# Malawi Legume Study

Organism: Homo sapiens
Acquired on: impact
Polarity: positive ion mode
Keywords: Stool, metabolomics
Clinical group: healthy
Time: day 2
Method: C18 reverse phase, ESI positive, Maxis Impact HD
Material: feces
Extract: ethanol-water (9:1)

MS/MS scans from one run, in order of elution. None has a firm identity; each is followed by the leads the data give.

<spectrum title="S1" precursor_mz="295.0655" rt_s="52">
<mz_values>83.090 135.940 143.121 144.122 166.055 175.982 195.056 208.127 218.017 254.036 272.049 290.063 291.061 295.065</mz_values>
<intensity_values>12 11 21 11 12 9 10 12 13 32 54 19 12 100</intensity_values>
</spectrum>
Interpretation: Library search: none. Formula: undetermined.

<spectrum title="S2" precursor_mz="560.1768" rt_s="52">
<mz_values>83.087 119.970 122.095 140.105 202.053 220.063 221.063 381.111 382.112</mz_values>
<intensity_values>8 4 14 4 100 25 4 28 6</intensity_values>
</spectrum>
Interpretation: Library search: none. Tentative formulas, best first: C25H31NNaO12+ (score 0.12, explains 90%). Small ions: 83.087 C6H11+.

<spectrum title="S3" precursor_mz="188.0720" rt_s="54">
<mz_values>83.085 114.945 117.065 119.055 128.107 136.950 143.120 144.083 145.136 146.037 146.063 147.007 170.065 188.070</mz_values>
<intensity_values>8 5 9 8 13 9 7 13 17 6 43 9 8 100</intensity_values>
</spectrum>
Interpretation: Composition C11H10NO2+; not identified further.

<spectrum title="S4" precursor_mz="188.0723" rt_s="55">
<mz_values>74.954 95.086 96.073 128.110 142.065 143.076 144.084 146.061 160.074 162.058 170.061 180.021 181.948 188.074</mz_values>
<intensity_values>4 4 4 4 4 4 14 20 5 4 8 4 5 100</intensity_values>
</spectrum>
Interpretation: Composition C11H10NO2+; not identified further.

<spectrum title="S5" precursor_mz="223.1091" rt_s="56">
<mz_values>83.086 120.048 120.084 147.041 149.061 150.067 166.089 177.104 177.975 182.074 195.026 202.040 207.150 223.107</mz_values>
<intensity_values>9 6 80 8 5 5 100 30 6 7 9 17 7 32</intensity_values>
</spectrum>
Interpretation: Likely Glycyl-phenylalanine, NCC(=O)NC(Cc1ccccc1)C(=O)O or a close isomer (C11H14N2O3, [M+H]+). A better scan would help confirm this. Confidence 0.87.
Ranked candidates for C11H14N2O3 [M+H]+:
0.87 Glycyl-phenylalanine, NCC(=O)NC(Cc1ccccc1)C(=O)O
0.13 not listed
Peak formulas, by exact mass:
m/z 83.086 C6H11+ loss of C5H4N2O3
m/z 149.061 C9H9O2+ loss of C2H6N2O
m/z 166.089 C9H12NO2+ loss of C2H3NO
m/z 177.104 C10H13N2O+ loss of CH2O2

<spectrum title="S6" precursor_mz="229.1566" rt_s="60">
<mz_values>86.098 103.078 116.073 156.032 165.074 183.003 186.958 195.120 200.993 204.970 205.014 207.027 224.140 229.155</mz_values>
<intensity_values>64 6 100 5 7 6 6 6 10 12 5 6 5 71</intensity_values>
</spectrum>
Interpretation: C11H21N2O3+; most likely C11H20N2O3 as [M+H]+. No structure assigned. Likely class: Carboxylic acids and derivatives. A better scan would help confirm this. Confidence 0.93.
Ranked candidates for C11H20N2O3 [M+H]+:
0.17 H-Ile-Pro-OH, CCC(C)C(N)C(=O)N1CCCC1C(=O)O
0.13 Leucylproline, CC(C)CC(N)C(=O)N1CCCC1C(=O)O
0.70 not listed
Peak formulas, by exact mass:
m/z 86.098 C5H12N+ loss of C6H9NO3
m/z 103.078 C5H11O2+ loss of C6H10N2O
m/z 116.073 C5H10NO2+ loss of C6H11NO
m/z 229.155 C11H21N2O3+ (precursor)

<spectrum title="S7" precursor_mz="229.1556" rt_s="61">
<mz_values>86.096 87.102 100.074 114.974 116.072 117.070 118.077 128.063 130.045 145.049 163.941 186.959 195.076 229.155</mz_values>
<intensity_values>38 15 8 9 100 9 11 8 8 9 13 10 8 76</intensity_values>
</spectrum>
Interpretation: C11H21N2O3+; most likely C11H20N2O3 as [M+H]+. No structure assigned. Confidence 0.76.
Ranked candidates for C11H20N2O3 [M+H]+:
0.13 H-Ile-Pro-OH, CCC(C)C(N)C(=O)N1CCCC1C(=O)O
0.05 Leucylproline, CC(C)CC(N)C(=O)N1CCCC1C(=O)O
0.82 not listed
Peak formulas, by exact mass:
m/z 86.096 C5H12N+ loss of C6H9NO3
m/z 116.072 C5H10NO2+ loss of C6H11NO
m/z 117.070 C9H9+ loss of C2H12N2O3
m/z 229.155 C11H21N2O3+ (precursor)

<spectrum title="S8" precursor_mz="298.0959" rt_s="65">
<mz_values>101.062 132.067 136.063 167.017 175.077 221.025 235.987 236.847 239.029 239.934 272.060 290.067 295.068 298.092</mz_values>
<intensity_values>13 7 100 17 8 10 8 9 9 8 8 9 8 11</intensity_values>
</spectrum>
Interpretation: C11H16N5O3S+; most likely C11H15N5O3S as [M+H]+. No structure assigned. A better scan would help confirm this. Confidence 0.90.
Peak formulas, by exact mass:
m/z 101.062 C5H9O2+ loss of C6H7N5OS
m/z 132.067 C5H10NO3+ loss of C6H6N4S
m/z 136.063 C5H6N5+ loss of C6H10O3S
m/z 167.017 C8H7O2S+ loss of C3H9N5O

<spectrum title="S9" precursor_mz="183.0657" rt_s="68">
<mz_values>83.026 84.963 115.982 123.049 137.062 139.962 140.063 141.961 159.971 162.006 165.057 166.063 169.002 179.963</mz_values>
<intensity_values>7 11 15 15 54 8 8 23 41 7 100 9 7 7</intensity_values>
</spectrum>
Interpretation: C9H11O4+; most likely C9H10O4 as [M+H]+. No structure assigned. A better scan would help confirm this. Confidence 0.93.
Ranked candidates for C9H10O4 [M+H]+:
0.30 3,5-Dihydroxyphenylpropionoic acid, O=C(O)CCc1cc(O)cc(O)c1
0.05 Dihydrocaffeic acid, O=C(O)CCc1ccc(O)c(O)c1
0.65 not listed
Peak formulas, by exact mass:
m/z 137.062 C8H9O2+ loss of CH2O2
m/z 165.057 C9H9O3+ loss of H2O

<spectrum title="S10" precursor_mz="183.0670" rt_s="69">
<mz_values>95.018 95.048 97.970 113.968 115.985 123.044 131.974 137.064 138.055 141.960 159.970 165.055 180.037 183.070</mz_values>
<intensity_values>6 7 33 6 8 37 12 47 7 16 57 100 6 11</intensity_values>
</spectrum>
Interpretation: Composition C9H11O4+; not identified further. A better scan would help confirm this.

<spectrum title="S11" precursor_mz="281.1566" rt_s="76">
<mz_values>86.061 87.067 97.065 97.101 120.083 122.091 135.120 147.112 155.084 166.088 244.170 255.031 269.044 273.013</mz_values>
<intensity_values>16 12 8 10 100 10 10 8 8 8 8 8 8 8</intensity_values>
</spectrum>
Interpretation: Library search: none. Formula: undetermined. Small ions: 97.101 C7H13+, 86.061 C4H8NO+.

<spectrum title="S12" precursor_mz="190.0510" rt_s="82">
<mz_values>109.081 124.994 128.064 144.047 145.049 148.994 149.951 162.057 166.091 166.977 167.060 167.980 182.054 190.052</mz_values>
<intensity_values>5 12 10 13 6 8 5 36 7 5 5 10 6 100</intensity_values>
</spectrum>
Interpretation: Composition C10H8NO3+; not identified further. A better scan would help confirm this.

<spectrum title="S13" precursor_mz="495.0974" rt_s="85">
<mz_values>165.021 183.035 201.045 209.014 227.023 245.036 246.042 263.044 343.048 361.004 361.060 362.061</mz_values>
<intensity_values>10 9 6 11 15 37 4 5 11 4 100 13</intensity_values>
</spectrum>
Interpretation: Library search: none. Tentative formulas, best first: C22H23O11S+ (score 0.29, explains 97%).

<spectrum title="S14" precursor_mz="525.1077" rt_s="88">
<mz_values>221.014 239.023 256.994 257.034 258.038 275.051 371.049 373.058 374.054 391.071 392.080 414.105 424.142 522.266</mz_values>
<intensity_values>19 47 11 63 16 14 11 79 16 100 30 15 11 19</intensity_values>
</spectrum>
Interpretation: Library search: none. Tentative formulas, best first: C23H25O12S+ (score 0.16, explains 92%).

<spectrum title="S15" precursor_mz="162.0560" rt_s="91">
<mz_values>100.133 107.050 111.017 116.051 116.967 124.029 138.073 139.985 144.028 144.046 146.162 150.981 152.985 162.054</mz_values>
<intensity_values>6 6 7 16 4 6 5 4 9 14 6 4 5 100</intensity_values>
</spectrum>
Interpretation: Composition C9H8NO2+; not identified further. May be an in-source fragment.

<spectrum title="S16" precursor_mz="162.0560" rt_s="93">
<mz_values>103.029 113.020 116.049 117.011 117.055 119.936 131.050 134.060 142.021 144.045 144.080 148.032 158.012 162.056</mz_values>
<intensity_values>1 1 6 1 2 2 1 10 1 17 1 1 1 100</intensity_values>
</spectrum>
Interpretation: C9H8NO2+; most likely C9H7NO2 as [M+H]+. No structure assigned. A better scan would help confirm this. Confidence 0.86.
Peak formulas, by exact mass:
m/z 116.049 C8H6N+ loss of CH2O2
m/z 134.060 C8H8NO+ loss of CO
m/z 144.045 C9H6NO+ loss of H2O
m/z 162.056 C9H8NO2+ (precursor)

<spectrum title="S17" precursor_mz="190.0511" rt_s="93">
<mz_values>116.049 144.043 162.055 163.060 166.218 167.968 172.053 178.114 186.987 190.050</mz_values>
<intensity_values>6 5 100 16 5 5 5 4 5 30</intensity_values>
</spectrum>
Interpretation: C10H8NO3+; most likely C10H7NO3 as [M+H]+. No structure assigned. A better scan would help confirm this. Confidence 0.91.
Ranked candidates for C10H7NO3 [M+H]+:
0.25 Kynurenic acid, O=C(O)c1cc(=O)c2ccccc2[nH]1
0.07 8-hydroxy-2-quinolinecarboxylic acid, O=C(O)c1ccc2cccc(O)c2n1
0.68 not listed
Peak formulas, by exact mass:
m/z 116.049 C8H6N+ loss of C2H2O3
m/z 162.055 C9H8NO2+ loss of CO
m/z 190.050 C10H8NO3+ (precursor)

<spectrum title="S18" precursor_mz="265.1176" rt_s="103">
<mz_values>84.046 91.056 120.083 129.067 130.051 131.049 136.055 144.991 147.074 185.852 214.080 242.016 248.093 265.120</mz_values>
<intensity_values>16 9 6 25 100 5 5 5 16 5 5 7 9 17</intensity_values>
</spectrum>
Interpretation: Tentatively Phenylacetylglutamine, NC(=O)CCC(NC(=O)Cc1ccccc1)C(=O)O (C13H16N2O4, [M+H]+). Likely class: Carboxylic acids and derivatives. Confidence 0.56.
Ranked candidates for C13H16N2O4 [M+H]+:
0.56 Phenylacetylglutamine, NC(=O)CCC(NC(=O)Cc1ccccc1)C(=O)O
0.44 not listed
Peak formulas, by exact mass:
m/z 84.046 C4H6NO+ loss of C9H11NO3
m/z 91.056 C7H7+ loss of C6H10N2O4
m/z 120.083 C8H10N+ loss of C5H7NO4
m/z 129.067 C5H9N2O2+ loss of C8H8O2
m/z 130.051 C5H8NO3+ loss of C8H9NO
m/z 131.049 C9H7O+ loss of C4H10N2O3
m/z 248.093 C13H14NO4+ loss of NH3
m/z 265.120 C13H17N2O4+ (precursor)

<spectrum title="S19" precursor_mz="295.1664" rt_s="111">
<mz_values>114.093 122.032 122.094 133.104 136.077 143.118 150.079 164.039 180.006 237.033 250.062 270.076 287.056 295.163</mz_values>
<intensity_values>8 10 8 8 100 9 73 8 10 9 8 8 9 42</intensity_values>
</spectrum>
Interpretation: C15H23N2O4+; most likely C15H22N2O4 as [M+H]+. No structure assigned. A better scan would help confirm this. Confidence 0.90.
Peak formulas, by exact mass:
m/z 114.093 C6H12NO+ loss of C9H11NO3
m/z 133.104 C10H13+ loss of C5H10N2O4
m/z 136.077 C8H10NO+ loss of C7H13NO3
m/z 143.118 C7H15N2O+ loss of C8H8O3

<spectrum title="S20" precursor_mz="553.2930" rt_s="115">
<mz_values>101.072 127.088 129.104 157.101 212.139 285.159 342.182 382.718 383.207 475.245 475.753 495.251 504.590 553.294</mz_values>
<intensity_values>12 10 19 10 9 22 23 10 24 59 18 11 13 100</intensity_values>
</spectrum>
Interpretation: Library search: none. Formula: undetermined. Losses from the precursor: C6H6 to 475.245. Small ions: 101.072 C4H9N2O+.

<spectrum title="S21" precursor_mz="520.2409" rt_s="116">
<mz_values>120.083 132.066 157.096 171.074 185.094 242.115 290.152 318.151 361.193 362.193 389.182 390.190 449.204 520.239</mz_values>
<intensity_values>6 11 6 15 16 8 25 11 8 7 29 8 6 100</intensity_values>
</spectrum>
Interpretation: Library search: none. Formula: undetermined. Small ions: 132.066 C5H10NO3+.

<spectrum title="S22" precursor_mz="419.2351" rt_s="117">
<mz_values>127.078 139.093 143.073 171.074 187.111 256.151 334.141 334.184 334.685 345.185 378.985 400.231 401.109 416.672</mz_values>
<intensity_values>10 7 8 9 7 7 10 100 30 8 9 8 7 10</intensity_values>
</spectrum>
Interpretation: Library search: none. Formula: undetermined.

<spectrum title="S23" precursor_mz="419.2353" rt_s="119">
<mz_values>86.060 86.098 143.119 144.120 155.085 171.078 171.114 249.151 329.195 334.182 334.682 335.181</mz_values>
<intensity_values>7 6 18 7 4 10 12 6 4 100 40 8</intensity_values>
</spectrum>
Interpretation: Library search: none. Formula: undetermined. Small ions: 86.098 C5H12N+, 86.060 C4H8NO+.

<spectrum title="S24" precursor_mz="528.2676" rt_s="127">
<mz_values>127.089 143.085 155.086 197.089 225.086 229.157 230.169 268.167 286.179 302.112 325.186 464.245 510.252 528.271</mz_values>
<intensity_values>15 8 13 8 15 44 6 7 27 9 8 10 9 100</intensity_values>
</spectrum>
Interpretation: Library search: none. Formula: undetermined. Losses from the precursor: C8H13NO5 to 325.186.

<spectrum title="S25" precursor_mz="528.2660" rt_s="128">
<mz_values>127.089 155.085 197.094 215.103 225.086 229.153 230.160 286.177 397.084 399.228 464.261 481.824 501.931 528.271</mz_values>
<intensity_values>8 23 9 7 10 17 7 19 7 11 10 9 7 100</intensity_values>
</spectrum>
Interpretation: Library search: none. Formula: undetermined. Losses from the precursor: C5H7NO3 to 399.228. Small ions: 127.089 C6H11N2O+.

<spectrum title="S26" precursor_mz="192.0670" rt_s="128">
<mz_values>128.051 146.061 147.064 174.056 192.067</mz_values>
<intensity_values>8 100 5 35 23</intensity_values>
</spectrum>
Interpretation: Likely (2-oxo-2,3-dihydro-1H-indol-3-yl)acetic acid, O=C(O)CC1C(O)=Nc2ccccc21 (C10H9NO3, [M+H]+). Confidence 0.78.
Ranked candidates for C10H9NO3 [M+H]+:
0.78 (2-oxo-2,3-dihydro-1H-indol-3-yl)acetic acid, O=C(O)CC1C(O)=Nc2ccccc21
0.03 4-hydroxy-1,2-dihydroquinoline-2-carboxylic acid, O=C(O)C1C=C(O)c2ccccc2N1
0.19 not listed
Peak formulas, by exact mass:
m/z 128.051 C9H6N+ loss of CH2O2 + H2O
m/z 146.061 C9H8NO+ loss of CH2O2
m/z 174.056 C10H8NO2+ loss of H2O
m/z 192.067 C10H10NO3+ (precursor)

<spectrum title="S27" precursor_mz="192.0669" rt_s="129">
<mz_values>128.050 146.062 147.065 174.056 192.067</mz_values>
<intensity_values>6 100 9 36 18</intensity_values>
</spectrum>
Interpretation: Likely (2-oxo-2,3-dihydro-1H-indol-3-yl)acetic acid, O=C(O)CC1C(O)=Nc2ccccc21 (C10H9NO3, [M+H]+). Likely class: Indoles and derivatives. Confidence 0.78.
Ranked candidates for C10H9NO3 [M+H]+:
0.78 (2-oxo-2,3-dihydro-1H-indol-3-yl)acetic acid, O=C(O)CC1C(O)=Nc2ccccc21
0.03 4-hydroxy-1,2-dihydroquinoline-2-carboxylic acid, O=C(O)C1C=C(O)c2ccccc2N1
0.19 not listed
Peak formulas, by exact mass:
m/z 128.050 C9H6N+ loss of CH2O2 + H2O
m/z 146.062 C9H8NO+ loss of CH2O2
m/z 174.056 C10H8NO2+ loss of H2O
m/z 192.067 C10H10NO3+ (precursor)

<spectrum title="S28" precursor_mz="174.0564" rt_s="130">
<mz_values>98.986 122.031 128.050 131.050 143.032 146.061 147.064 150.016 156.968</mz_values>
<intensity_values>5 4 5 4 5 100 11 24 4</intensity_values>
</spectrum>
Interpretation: C10H8NO2+; most likely C10H7NO2 as [M+H]+. No structure assigned. A better scan would help confirm this. Confidence 0.89.
Ranked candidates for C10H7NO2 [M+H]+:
0.39 2-quinolinecarboxylic acid, O=C(O)c1ccc2ccccc2n1
0.61 not listed
Peak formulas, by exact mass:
m/z 128.050 C9H6N+ loss of CH2O2
m/z 131.050 C9H7O+ loss of HNCO
m/z 146.061 C9H8NO+ loss of CO

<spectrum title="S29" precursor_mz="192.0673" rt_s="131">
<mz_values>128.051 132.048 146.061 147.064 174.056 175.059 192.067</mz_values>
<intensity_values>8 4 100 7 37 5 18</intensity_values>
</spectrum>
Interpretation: Likely (2-oxo-2,3-dihydro-1H-indol-3-yl)acetic acid, O=C(O)CC1C(O)=Nc2ccccc21 (C10H9NO3, [M+H]+). Likely class: Indoles and derivatives. Confidence 0.78.
Ranked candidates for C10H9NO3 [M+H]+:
0.78 (2-oxo-2,3-dihydro-1H-indol-3-yl)acetic acid, O=C(O)CC1C(O)=Nc2ccccc21
0.03 4-hydroxy-1,2-dihydroquinoline-2-carboxylic acid, O=C(O)C1C=C(O)c2ccccc2N1
0.19 not listed
Peak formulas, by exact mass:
m/z 128.051 C9H6N+ loss of CH2O2 + H2O
m/z 146.061 C9H8NO+ loss of CH2O2
m/z 174.056 C10H8NO2+ loss of H2O
m/z 192.067 C10H10NO3+ (precursor)
